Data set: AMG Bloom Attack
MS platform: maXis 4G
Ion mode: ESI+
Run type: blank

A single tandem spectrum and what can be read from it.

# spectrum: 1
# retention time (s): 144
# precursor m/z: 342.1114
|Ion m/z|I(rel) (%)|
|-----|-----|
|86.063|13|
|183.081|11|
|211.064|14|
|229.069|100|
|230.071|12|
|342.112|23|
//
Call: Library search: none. Formula candidates: C14H20N3O5S+ 0.20.
